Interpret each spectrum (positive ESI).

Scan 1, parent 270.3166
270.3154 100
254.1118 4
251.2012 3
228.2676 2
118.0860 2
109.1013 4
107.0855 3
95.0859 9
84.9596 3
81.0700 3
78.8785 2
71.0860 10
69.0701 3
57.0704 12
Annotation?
The ion is C18H40N+. Retention time: 303 s.

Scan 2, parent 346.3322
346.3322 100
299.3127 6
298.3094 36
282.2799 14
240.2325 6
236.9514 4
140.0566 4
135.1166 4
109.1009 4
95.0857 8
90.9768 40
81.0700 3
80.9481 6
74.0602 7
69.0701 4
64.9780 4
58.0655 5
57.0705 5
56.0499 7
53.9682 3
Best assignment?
Low-mass fragments fit 135.1166 C10H15+, 109.1009 C8H13+, 95.0857 C7H11+, 81.0700 C6H9+, 74.0602 C3H8NO+, 69.0701 C5H9+, 58.0655 C3H8N+, 57.0705 C4H9+, 56.0499 C3H6N+. Retention time: 314 s.

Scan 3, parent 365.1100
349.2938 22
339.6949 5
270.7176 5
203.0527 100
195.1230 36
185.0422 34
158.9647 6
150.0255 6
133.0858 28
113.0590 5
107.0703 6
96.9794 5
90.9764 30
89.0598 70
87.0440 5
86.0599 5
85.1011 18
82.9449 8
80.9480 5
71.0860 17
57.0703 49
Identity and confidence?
Candidate ion formulas, none certain: C15H17N4O7+ (71% of fragment height). Low-mass fragments fit 107.0703 C4H11O3+, 89.0598 C4H9O2+, 87.0440 C4H7O2+, 86.0599 C4H8NO+, 85.1011 C6H13+, 71.0860 C5H11+, 57.0703 C4H9+. Commonly read as 89.0598 (polyethylene glycol unit), though other structures fit. Retention time: 324 s.

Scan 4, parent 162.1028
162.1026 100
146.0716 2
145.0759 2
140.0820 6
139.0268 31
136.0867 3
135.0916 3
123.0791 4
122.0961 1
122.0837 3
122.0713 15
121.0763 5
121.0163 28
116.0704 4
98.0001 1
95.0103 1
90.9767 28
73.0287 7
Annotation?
The ion is C9H12N3+. This scan alone may not settle the call. Retention time: 450 s.

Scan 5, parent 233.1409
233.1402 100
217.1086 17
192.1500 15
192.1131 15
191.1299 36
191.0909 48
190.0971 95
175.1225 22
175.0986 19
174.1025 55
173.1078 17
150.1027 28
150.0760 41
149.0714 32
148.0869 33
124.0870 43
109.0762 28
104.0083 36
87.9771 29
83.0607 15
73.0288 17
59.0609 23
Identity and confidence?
Tentative composition C12H17N4O+. This ion alone may not settle the call. Retention time: 461 s.
Peaks: m/z 233.1402 C12H17N4O+ precursor; m/z 217.1086 C11H13N4O+ (loss of CH4); m/z 192.1131 C10H14N3O+ (loss of C2H3N); m/z 191.1299 C10H15N4+ (loss of C2H2O); m/z 190.0971 C10H12N3O+ (loss of C2H5N); m/z 175.1225 C11H15N2+ (loss of CH2N2O); m/z 175.0986 C9H11N4+ (loss of C3H6O); m/z 174.1025 C10H12N3+ (loss of C2H5NO); m/z 173.1078 C11H13N2+ (loss of CH4N2O); m/z 150.1027 C8H12N3+ (loss of C4H5NO); m/z 149.0714 C8H9N2O+ (loss of C4H8N2); m/z 148.0869 C8H10N3+ (loss of C4H7NO); m/z 124.0870 C6H10N3+; m/z 109.0762 C6H9N2+; m/z 83.0607 C4H7N2+; m/z 59.0609 C2H7N2+

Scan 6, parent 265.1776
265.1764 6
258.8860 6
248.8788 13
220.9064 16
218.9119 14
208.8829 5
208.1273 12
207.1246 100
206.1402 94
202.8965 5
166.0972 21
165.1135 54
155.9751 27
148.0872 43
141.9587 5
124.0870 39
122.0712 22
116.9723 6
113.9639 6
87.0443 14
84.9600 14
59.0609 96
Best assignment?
Candidate ion formulas, none certain: C12H21N6O+ (60% of fragment height). Low-mass fragments fit 166.0972 C8H12N3O+, 122.0712 C6H8N3+, 87.0443 C4H7O2+, 59.0609 C2H7N2+. Retention time: 465 s.

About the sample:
Acquired on: Q Exactive
Study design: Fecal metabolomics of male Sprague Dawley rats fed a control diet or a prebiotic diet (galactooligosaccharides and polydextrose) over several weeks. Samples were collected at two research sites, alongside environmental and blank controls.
Treatment: prebiotic diet (GOS and PDX)
Material: food
Run type: medium control
Project: ONR RatStudy
